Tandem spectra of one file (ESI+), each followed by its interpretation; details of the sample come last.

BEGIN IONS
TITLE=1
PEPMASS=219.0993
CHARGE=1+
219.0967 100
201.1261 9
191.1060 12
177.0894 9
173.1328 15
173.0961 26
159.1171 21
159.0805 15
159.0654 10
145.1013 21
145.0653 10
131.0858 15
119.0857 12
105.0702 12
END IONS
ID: Losses from the precursor: C2H2O to 177.0894. Low-mass fragments fit 159.0654 C7H11O4+, 119.0857 C9H11+, 105.0702 C8H9+. Retention time: 299 s.

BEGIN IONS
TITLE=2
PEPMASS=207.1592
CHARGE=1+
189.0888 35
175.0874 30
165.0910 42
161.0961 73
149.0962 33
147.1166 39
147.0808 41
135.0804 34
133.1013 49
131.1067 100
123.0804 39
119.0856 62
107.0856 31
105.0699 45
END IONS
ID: Likely formula C10H22O4 ([M+H]+, ion C10H23O4+). Retention time: 280 s.

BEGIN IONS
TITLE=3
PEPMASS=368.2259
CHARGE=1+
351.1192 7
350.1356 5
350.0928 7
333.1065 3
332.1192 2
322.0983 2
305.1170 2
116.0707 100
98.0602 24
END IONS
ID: Ranked ion formulas (unconfirmed): C20H34NO3S+ 0.54. Top candidate: [M+H]+ of C20H33NO3S. Under C20H34NO3S+: assigned ions: 116.0707 C5H10NO2+, 98.0602 C5H8NO+. Retention time: 81 s.

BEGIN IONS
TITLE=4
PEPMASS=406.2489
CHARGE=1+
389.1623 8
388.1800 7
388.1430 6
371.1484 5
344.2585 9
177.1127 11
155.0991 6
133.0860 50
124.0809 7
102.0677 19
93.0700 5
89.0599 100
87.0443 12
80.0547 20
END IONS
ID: Low-mass fragments fit 133.0860 C6H13O3+, 89.0599 C4H9O2+, 87.0443 C4H7O2+. Retention time: 313 s.

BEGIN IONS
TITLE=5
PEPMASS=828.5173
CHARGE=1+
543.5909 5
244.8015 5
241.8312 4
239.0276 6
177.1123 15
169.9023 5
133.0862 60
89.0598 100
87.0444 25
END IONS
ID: Tentatively OCCOCCOCCOCCOCCOCCOCCOCCOCCOCCOCCOCCOCCOCCOCCOCCOCCOCCO (C36H74O19, [M+NH4]+). Retention time: 315 s.
Assigned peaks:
- 87.0444 C4H7O2+
- 89.0598 C4H9O2+
- 133.0862 C6H13O3+
- 177.1123 C8H17O4+
Ranked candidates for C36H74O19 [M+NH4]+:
- OCCOCCOCCOCCOCCOCCOCCOCCOCCOCCOCCOCCOCCOCCOCCOCCOCCOCCO, p=0.69
- not listed, p=0.31

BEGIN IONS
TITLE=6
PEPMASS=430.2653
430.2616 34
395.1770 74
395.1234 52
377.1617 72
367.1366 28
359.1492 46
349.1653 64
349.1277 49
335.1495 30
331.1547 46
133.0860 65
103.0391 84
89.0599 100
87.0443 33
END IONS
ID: Low-mass fragments fit 133.0860 C6H13O3+, 103.0391 C4H7O3+, 89.0599 C4H9O2+, 87.0443 C4H7O2+. Retention time: 319 s.

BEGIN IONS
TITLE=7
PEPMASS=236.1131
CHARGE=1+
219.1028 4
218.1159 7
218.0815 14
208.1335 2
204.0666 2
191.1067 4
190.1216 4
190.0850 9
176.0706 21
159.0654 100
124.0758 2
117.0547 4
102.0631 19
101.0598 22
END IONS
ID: [M+NH4]+ of C9H14O6, probably triacetin, CC(=O)OCC(COC(C)=O)OC(C)=O. A better scan would help confirm this. Retention time: 302 s.
Assigned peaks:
- 101.0598 C5H9O2+
- 117.0547 C5H9O3+
- 159.0654 C7H11O4+
Ranked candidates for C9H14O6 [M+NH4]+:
- triacetin, CC(=O)OCC(COC(C)=O)OC(C)=O, p=0.76
- 1,1-diacetyloxypropan-2-yl acetate, CC(=O)OC(C)C(OC(C)=O)OC(C)=O, p=0.04
- not listed, p=0.20

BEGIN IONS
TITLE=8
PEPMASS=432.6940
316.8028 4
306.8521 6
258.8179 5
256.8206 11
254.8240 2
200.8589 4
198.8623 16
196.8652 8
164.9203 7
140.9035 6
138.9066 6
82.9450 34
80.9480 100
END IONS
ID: Likely inorganic or metal-containing ion. Retention time: 43 s.

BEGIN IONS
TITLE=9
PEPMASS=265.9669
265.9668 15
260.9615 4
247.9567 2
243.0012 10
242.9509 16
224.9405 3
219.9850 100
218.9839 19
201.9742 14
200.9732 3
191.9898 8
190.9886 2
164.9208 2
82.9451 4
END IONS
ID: Likely inorganic or metal-containing ion. Retention time: 36 s.

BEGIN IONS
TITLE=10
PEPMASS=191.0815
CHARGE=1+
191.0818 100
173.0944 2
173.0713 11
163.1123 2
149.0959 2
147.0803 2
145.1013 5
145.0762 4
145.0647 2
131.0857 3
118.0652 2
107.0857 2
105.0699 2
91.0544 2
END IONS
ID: Likely formula C10H10N2O2 ([M+H]+, ion C10H11N2O2+). Retention time: 280 s.
Assigned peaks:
- 91.0544 C7H7+
- 105.0699 C8H9+
- 107.0857 C8H11+
- 118.0652 C8H8N+
- 145.0762 C9H9N2+
- 173.0713 C10H9N2O+
- 191.0818 C10H11N2O2+ precursor

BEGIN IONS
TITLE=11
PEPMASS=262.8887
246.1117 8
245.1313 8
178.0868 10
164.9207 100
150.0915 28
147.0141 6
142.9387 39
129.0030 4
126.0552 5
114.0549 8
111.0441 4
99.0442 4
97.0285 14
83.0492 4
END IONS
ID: Likely inorganic or metal-containing ion. A better scan would help confirm this. Retention time: 52 s.

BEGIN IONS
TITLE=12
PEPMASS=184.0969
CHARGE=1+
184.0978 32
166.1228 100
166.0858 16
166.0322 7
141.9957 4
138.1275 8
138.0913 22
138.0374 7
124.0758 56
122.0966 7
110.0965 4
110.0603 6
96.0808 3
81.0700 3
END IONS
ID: Composition C9H14NO3+; not identified further. Retention time: 244 s.

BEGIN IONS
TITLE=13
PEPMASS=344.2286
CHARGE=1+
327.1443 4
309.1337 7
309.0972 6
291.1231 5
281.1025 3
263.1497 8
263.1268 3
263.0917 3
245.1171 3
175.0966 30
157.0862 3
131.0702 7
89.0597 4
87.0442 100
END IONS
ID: Tentatively heptaethylene glycol, OCCOCCOCCOCCOCCOCCOCCO (C14H30O8, [M+NH4]+). Retention time: 242 s.
Assigned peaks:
- 87.0442 C4H7O2+
- 89.0597 C4H9O2+
- 131.0702 C6H11O3+
- 175.0966 C8H15O4+
- 263.1497 C12H23O6+
Ranked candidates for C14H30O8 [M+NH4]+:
- heptaethylene glycol, OCCOCCOCCOCCOCCOCCOCCO, p=0.69
- not listed, p=0.31

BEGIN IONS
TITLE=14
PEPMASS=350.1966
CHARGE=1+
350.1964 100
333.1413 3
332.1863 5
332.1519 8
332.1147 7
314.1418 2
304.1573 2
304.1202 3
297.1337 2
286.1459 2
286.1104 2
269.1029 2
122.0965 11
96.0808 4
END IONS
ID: Tentative composition C19H28NO5+. Retention time: 228 s.
Assigned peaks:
- 96.0808 C6H10N+
- 122.0965 C8H12N+
- 332.1863 C19H26NO4+
- 350.1964 C19H28NO5+ precursor

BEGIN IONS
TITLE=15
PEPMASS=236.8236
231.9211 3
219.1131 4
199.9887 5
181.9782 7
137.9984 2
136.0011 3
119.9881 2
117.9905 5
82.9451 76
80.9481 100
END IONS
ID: Likely inorganic or metal-containing ion. Retention time: 43 s.

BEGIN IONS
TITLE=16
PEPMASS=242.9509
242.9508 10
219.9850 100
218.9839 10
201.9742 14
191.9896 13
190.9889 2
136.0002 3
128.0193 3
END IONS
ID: Likely inorganic or metal-containing ion. Retention time: 35 s.

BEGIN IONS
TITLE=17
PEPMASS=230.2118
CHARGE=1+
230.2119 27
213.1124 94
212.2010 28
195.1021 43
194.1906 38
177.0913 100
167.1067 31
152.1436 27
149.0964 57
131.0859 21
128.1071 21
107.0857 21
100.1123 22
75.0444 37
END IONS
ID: Losses from the precursor: H2O to 212.2010, 2 H2O to 194.1906. Low-mass fragments fit 128.1071 C7H14NO+, 100.1123 C6H14N+, 75.0444 C3H7O2+. Retention time: 323 s.

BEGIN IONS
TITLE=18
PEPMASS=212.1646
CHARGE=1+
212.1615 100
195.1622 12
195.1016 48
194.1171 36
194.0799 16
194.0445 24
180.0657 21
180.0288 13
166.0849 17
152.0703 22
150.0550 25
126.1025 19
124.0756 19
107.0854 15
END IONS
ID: Low-mass fragments fit 124.0756 C7H10NO+, 107.0854 C8H11+. Retention time: 237 s.

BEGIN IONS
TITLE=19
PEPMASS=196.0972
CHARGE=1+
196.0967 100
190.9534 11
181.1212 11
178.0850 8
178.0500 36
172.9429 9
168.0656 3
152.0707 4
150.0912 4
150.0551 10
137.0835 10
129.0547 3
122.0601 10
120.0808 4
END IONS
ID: Composition C10H14NO3+; not identified further. Retention time: 53 s.

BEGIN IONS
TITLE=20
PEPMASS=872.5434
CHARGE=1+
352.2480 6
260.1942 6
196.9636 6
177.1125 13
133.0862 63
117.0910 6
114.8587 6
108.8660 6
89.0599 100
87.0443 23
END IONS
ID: [M+NH4]+ of C38H78O20, probably OCCOCCOCCOCCOCCOCCOCCOCCOCCOCCOCCOCCOCCOCCOCCOCCOCCOCCOCCO. Retention time: 321 s.
Assigned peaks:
- 87.0443 C4H7O2+
- 89.0599 C4H9O2+ (piece *CCOCCO)
- 117.0910 C6H13O2+
- 133.0862 C6H13O3+ (piece *CCOCCOCCO)
- 177.1125 C8H17O4+ (piece *CCOCCOCCOCCO)
- 352.2480 C20H34NO4+
Ranked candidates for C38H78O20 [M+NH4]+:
- OCCOCCOCCOCCOCCOCCOCCOCCOCCOCCOCCOCCOCCOCCOCCOCCOCCOCCOCCO, p=0.72
- not listed, p=0.28

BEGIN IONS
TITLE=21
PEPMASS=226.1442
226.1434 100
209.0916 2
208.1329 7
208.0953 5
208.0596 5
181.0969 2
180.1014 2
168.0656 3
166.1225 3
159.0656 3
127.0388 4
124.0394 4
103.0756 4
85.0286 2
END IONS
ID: Losses from the precursor: H2O to 208.1329, C2H6O to 180.1014, C2H4O2 to 166.1225. Low-mass fragments fit 168.0656 C8H10NO3+, 166.1225 C10H16NO+, 127.0388 C6H7O3+, 124.0394 C6H6NO2+, 103.0756 C5H11O2+, 85.0286 C4H5O2+. Retention time: 63 s.

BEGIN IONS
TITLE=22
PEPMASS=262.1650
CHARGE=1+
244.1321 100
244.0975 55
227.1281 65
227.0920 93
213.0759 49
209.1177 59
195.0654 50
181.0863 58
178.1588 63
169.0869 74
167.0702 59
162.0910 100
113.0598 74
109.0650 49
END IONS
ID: Composition C12H24NO5+; not identified further. A better scan would help confirm this. Retention time: 278 s.
Assigned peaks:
- 109.0650 C7H9O+
- 113.0598 C6H9O2+
- 162.0910 C10H12NO+
- 167.0702 C9H11O3+
- 169.0869 C9H13O3+
- 181.0863 C10H13O3+
- 209.1177 C12H17O3+
- 227.1281 C12H19O4+

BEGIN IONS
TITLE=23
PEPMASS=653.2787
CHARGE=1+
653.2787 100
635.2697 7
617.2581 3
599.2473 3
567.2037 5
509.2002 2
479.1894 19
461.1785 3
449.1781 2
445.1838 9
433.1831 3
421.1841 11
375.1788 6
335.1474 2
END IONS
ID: Losses from the precursor: 2 H2O to 617.2581, 3 H2O to 599.2473. Ranked ion formulas (unconfirmed): C25H50O17P+ 0.53; C30H46NaO14+ 0.40. Top candidate: [M+H]+ of C25H49O17P. Under C25H50O17P+: peaks explained: 635.2697 C25H48O16P+, 617.2581 C25H46O15P+, 599.2473 C25H44O14P+, 567.2037 C20H40O16P+, 509.2002 C18H38O14P+, 479.1894 C17H36O13P+, 461.1785 C17H34O12P+, 449.1781 C16H34O12P+, 445.1838 C17H34O11P+, 433.1831 C16H34O11P+, 421.1841 C15H34O11P+, 375.1788 C14H32O9P+, 335.1474 C11H28O9P+. Retention time: 296 s.

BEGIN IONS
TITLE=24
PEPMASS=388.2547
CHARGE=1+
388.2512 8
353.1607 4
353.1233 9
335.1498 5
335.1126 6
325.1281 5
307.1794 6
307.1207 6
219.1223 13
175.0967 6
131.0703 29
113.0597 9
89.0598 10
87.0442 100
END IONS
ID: Tentatively Octaethylene glycol, OCCOCCOCCOCCOCCOCCOCCOCCO (C16H34O9, [M+NH4]+). Retention time: 259 s.
Assigned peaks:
- 87.0442 C4H7O2+
- 89.0598 C4H9O2+
- 113.0597 C6H9O2+
- 131.0703 C6H11O3+
- 175.0967 C8H15O4+
- 388.2512 C16H38NO9+ precursor
Ranked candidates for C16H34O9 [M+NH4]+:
- Octaethylene glycol, OCCOCCOCCOCCOCCOCCOCCOCCO, p=0.56
- not listed, p=0.44

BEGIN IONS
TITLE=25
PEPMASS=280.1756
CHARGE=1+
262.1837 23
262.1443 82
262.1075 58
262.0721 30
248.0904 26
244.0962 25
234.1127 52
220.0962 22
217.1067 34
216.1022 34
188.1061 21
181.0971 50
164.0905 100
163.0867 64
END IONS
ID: Tentative composition C12H26NO6+. This spectrum alone may not be enough to confirm it. Retention time: 211 s.

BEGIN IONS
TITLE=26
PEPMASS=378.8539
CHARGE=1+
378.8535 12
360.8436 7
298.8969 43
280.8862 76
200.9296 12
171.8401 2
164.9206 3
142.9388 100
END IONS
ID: Likely inorganic or metal-containing ion. Retention time: 49 s.

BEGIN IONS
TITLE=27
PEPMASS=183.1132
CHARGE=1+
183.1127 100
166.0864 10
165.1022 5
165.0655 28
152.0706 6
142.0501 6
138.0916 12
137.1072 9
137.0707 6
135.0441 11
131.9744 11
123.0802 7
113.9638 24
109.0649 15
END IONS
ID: Tentative composition C9H15N2O2+. This ion alone may not settle the call. Retention time: 54 s.

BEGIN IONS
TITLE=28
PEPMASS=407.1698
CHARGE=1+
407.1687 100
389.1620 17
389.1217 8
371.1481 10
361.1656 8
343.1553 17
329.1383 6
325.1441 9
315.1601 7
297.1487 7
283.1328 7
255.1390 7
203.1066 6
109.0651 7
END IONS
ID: Likely formula C21H26O8 ([M+H]+, ion C21H27O8+). Retention time: 307 s.
Assigned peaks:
- 109.0651 C7H9O+
- 203.1066 C13H15O2+
- 255.1390 C17H19O2+
- 283.1328 C18H19O3+
- 297.1487 C19H21O3+
- 315.1601 C19H23O4+
- 325.1441 C20H21O4+
- 329.1383 C19H21O5+
- 361.1656 C20H25O6+
- 407.1687 C21H27O8+ precursor

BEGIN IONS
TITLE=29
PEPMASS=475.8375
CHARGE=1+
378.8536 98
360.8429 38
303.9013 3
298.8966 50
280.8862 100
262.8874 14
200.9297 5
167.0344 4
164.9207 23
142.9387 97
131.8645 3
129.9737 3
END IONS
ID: Likely inorganic or metal-containing ion. Retention time: 51 s.

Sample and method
Source given for the study: environmental samples
Instrument: Q Exactive
Preparation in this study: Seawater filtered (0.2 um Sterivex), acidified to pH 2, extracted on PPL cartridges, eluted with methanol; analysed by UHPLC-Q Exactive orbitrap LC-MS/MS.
Time: initial
Extract: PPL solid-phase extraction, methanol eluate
Setting: dark incubation experiment
Material: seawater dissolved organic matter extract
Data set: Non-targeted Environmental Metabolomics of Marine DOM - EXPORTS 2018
